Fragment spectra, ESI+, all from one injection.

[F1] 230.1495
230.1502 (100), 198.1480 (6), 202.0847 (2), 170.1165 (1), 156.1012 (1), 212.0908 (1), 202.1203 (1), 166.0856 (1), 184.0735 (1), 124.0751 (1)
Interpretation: Low-mass fragments fit 170.1165 C9H16NO2+, 156.1012 C8H14NO2+, 124.0751 C7H10NO+. No formula scored well. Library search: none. Retention 2.4 min.

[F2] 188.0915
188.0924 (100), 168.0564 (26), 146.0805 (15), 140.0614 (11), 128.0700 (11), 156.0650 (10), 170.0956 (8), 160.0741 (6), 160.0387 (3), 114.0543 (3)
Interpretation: Tentative composition C8H14NO4+. Retention 2.6 min.

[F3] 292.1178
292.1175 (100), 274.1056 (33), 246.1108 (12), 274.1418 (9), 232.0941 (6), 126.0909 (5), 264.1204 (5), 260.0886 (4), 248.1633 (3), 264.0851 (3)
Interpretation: Ion C15H18NO5+, likely [M+H]+ of C15H17NO5; structure open. Retention 2.8 min.
Assigned peaks: 126.0909: C7H12NO+ | 246.1108: C14H16NO3+ | 264.0851: C13H14NO5+ | 274.1056: C15H16NO4+ | 292.1175: precursor

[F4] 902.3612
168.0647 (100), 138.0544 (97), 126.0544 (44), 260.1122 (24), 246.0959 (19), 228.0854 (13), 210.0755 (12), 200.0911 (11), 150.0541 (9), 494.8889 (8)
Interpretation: Low-mass fragments fit 168.0647 C8H10NO3+, 138.0544 C7H8NO2+, 126.0544 C6H8NO2+. No formula scored well. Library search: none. Retention 2.9 min.

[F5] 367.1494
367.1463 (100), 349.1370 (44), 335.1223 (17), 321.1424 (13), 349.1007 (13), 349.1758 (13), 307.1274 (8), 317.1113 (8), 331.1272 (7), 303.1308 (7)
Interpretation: Mass differences fit H2O to 349.1370, CH4O to 335.1223, CH2O2 to 321.1424, C2H4O2 to 307.1274. Candidate ion formulas, none certain: C17H23N2O7+ (55% of fragment height). If right, neutral C17H22N2O7, [M+H]+. If C17H23N2O7+: fragments: 349.1370 C17H21N2O6+, 335.1223 C16H19N2O6+, 331.1272 C17H19N2O5+, 321.1424 C16H21N2O5+, 317.1113 C16H17N2O5+, 307.1274 C15H19N2O5+. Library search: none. Retention 2.9 min.

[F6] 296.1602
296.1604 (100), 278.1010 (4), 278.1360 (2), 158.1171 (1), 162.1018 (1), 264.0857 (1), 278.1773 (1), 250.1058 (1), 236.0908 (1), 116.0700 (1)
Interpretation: Tentative composition C14H22N3O4+. Another ion of the same compound would help confirm this. Retention 3.0 min.

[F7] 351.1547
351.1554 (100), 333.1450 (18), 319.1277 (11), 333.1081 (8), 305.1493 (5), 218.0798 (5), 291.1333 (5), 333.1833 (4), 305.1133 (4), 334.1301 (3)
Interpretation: Tentative composition C17H23N2O6+. Retention 3.1 min.

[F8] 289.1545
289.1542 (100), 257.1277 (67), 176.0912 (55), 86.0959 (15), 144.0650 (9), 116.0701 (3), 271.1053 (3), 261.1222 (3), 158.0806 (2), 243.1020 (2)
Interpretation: Tentative composition C16H21N2O3+. Another ion of the same compound would help confirm this. Retention 3.2 min.
Assigned peaks: 86.0959: C5H12N+ | 116.0701: C5H10NO2+ | 144.0650: C6H10NO3+ | 257.1277: C15H17N2O2+ | 289.1542: precursor

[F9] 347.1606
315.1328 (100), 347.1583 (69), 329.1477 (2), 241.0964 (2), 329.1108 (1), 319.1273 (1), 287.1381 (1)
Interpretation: Tentatively COc1cc(-c2nc3c(n2O)C(=O)CC(C)(C)C3)cc(OC)c1OC or a related isomer (C18H22N2O5, [M+H]+). Retention 3.2 min.
Assigned peaks: 315.1328: C17H19N2O4+ | 347.1583: precursor

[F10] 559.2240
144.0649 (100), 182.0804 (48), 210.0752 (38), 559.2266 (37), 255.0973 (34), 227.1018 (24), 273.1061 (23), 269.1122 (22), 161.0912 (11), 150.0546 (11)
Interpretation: Ion C23H35N4O12+, likely [M+H]+ of C23H34N4O12; structure open. Retention 3.2 min.
Assigned peaks: 144.0649: C6H10NO3+ | 150.0546: C8H8NO2+ | 161.0912: C6H13N2O3+ | 182.0804: C9H12NO3+ | 210.0752: C10H12NO4+ | 227.1018: C10H15N2O4+ | 255.0973: C11H15N2O5+ | 269.1122: C12H17N2O5+ | 273.1061: C11H17N2O6+ | 559.2266: precursor

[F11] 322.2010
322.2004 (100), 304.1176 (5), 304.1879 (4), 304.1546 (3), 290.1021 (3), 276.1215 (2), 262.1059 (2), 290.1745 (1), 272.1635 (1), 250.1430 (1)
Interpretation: Tentative composition C18H28NO4+. Retention 3.4 min.

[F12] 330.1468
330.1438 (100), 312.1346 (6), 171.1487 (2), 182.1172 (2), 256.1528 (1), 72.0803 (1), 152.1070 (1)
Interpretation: Mass differences fit H2O to 312.1346. Low-mass fragments fit 171.1487 C9H19N2O+, 72.0803 C4H10N+. No formula scored well. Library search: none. Retention 3.4 min.

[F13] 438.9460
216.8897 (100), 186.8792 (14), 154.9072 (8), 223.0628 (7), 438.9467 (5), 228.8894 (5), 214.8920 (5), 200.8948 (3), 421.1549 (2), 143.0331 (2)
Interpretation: Reads as inorganic or metal-containing ion. Retention 3.4 min.

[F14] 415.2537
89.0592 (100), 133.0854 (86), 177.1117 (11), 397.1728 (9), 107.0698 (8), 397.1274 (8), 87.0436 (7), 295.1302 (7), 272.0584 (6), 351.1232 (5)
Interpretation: Tentatively Nonaethylene glycol, OCCOCCOCCOCCOCCOCCOCCOCCOCCO (C18H38O10, [M+H]+). Likely class: Organooxygen compounds. Retention 3.5 min.
Structure candidates for C18H38O10 [M+H]+, most likely first: Nonaethylene glycol, OCCOCCOCCOCCOCCOCCOCCOCCOCCO (0.60) | something else (0.40)
Assigned peaks: 87.0436: C4H7O2+ | 89.0592: C4H9O2+ | 107.0698: C4H11O3+ | 133.0854: C6H13O3+ | 177.1117: C8H17O4+

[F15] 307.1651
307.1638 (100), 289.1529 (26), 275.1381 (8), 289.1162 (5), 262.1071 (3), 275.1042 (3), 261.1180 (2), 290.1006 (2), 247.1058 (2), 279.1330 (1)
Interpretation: Ion C16H23N2O4+, likely [M+H]+ of C16H22N2O4; structure open. Retention 3.5 min.
Assigned peaks: 247.1058: C13H15N2O3+ | 262.1071: C14H16NO4+ | 275.1381: C15H19N2O3+ | 279.1330: C14H19N2O4+ | 289.1529: C16H21N2O3+ | 307.1638: precursor

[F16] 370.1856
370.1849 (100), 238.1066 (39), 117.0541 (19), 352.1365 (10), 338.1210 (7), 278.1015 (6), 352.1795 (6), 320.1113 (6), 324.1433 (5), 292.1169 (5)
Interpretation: Mass differences fit C2H6O to 324.1433. Low-mass fragments fit 117.0541 C5H9O3+. Candidate ion formulas, none certain: C18H28NO7+ (51% of fragment height). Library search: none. Retention 3.6 min.

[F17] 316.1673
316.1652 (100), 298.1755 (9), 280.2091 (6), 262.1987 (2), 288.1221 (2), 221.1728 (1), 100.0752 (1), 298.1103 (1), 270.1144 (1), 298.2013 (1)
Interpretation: Tentative composition C16H27ClNO3+. Another ion of the same compound would help confirm this. Retention 3.6 min.

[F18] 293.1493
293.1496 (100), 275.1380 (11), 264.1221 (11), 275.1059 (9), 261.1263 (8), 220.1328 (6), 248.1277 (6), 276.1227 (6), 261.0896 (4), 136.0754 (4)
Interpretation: Tentative composition C15H21N2O4+. Retention 3.7 min.
Structure candidates for C15H20N2O4 [M+H]+, most likely first: Epiderstatin, CC1CC(C)C(O)=NC1=CC(=O)CC1CC(=O)N=C(O)C1 (0.17) | Bripiodionen, CC(C)C1OC(=C2C(=O)C(CC(N)=O)N=C2O)C=CC1C (0.09) | something else (0.74)
Assigned peaks: 136.0754: C8H10NO+ | 220.1328: C13H18NO2+ | 248.1277: C14H18NO3+ | 264.1221: C14H18NO4+ | 275.1380: C15H19N2O3+ | 276.1227: C15H18NO4+ | 293.1496: precursor

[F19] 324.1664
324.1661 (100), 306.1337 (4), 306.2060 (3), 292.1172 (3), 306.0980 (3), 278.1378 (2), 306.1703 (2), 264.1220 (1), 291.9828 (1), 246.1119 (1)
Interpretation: Reads as metal adduct ion. Retention 3.8 min.

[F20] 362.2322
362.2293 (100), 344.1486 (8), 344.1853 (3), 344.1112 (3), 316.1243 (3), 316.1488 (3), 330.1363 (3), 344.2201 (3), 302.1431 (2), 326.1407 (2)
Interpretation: Mass differences fit H2O to 344.2201. No formula scored well. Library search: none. Retention 4.1 min.

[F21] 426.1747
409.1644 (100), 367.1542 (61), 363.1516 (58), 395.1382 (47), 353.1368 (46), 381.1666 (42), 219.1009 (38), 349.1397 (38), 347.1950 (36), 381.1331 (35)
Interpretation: No formula scored well. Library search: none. Retention 4.1 min.

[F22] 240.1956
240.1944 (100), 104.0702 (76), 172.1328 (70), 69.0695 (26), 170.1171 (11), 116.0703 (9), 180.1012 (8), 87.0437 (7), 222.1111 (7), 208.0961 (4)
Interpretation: Ion C14H26NO2+, likely [M+H]+ of C14H25NO2; structure open. Retention 4.2 min.
Structure candidates for C14H25NO2 [M+H]+, most likely first: CC(C)=CCN(CC=C(C)C)CCCC(=O)O (in silico) (0.11) | something else (0.89)
Assigned peaks: 69.0695: C5H9+ | 87.0437: C4H7O2+ | 104.0702: C4H10NO2+ | 116.0703: C5H10NO2+ | 170.1171: C9H16NO2+ | 172.1328: C9H18NO2+ | 240.1944: precursor

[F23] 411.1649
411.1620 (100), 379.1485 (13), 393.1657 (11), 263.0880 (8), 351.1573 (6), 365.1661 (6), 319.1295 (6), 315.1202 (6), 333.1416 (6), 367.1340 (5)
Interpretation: Tentative composition C20H27O9+. This scan alone may not settle the call. Retention 4.3 min.

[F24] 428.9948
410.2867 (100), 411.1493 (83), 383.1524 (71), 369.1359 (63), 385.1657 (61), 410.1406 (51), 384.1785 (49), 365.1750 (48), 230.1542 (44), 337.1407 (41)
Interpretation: No formula scored well. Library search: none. Retention 4.8 min.

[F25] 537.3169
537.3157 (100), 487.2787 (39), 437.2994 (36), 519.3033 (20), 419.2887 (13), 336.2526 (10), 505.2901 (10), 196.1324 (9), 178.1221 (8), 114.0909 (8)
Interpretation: Tentative composition C28H45N2O8+. Retention 5.3 min.
Assigned peaks: 114.0909: C6H12NO+ | 178.1221: C11H16NO+ | 196.1324: C11H18NO2+ | 336.2526: C20H34NO3+ | 419.2887: C24H39N2O4+ | 437.2994: C24H41N2O5+ | 487.2787: C27H39N2O6+ | 505.2901: C27H41N2O7+ | 519.3033: C28H43N2O7+ | 537.3157: precursor

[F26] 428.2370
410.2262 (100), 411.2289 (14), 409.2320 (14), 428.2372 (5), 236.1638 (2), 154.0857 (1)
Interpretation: Mass differences fit H2O to 410.2262. Candidate ion formulas, none certain: C20H34N3O7+ (62% of fragment height). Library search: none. Retention 5.7 min.

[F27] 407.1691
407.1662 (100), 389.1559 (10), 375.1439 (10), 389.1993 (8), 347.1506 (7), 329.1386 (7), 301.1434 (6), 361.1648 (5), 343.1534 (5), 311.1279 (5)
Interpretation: Ion C21H27O8+, likely [M+H]+ of C21H26O8; structure open. Retention 5.8 min.

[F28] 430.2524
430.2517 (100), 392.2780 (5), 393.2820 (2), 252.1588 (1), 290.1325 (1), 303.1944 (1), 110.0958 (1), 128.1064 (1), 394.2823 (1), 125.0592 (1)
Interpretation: Low-mass fragments fit 128.1064 C7H14NO+, 125.0592 C7H9O2+, 110.0958 C7H12N+. No formula scored well. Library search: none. Retention 5.9 min.

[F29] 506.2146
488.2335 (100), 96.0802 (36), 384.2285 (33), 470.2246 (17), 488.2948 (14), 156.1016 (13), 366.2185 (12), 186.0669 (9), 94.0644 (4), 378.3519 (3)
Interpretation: Low-mass fragments fit 156.1016 C8H14NO2+, 96.0802 C6H10N+. No formula scored well. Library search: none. Retention 5.9 min.

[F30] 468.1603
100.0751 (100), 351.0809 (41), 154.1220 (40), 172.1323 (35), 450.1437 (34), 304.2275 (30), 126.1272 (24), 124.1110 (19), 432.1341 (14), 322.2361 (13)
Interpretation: Low-mass fragments fit 172.1323 C9H18NO2+, 154.1220 C9H16NO+, 126.1272 C8H16N+, 124.1110 C8H14N+, 100.0751 C5H10NO+. Candidate ion formulas, none certain: C20H26N3O10+ (69% of fragment height). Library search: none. Retention 6.0 min.

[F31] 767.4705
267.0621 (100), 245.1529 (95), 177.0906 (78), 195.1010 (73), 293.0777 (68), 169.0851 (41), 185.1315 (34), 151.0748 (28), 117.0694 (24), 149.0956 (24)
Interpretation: Low-mass fragments fit 151.0748 C9H11O2+, 149.0956 C10H13O+, 117.0694 C9H9+. No formula scored well. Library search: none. Retention 6.0 min.

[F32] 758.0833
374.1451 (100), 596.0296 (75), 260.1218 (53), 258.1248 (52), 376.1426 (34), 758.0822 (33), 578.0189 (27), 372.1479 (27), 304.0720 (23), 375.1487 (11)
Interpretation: Mass differences fit C6H10O5 to 596.0296, C6H12O6 to 578.0189. No formula scored well. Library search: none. Retention 6.2 min.

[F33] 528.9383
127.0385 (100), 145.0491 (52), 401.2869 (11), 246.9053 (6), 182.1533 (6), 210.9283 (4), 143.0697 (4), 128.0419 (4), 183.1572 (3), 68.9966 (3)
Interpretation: Low-mass fragments fit 145.0491 C6H9O4+, 127.0385 C6H7O3+. No formula scored well. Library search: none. Retention 6.3 min.

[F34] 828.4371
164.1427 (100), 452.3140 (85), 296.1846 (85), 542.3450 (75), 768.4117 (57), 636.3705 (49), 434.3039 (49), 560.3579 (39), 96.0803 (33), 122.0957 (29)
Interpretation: Tentative composition C41H66NO16+. Retention 6.5 min.
Assigned peaks: 164.1427: C11H18N+ | 296.1846: C16H26NO4+ | 434.3039: C29H40NO2+ | 452.3140: C29H42NO3+ | 542.3450: C32H48NO6+ | 560.3579: C32H50NO7+ | 636.3705: C34H54NO10+ | 768.4117: C39H62NO14+

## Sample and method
Source given for the study: environmental samples
MS platform: LTQ Orbitrap Elite
Preparation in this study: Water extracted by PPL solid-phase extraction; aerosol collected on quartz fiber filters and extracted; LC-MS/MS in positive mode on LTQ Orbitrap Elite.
Latitude and longitude as deposited: 32.87 N, 117.26 W
Setting: surf zone
Material: seawater or river water
Extract: PPL solid-phase extraction
Method: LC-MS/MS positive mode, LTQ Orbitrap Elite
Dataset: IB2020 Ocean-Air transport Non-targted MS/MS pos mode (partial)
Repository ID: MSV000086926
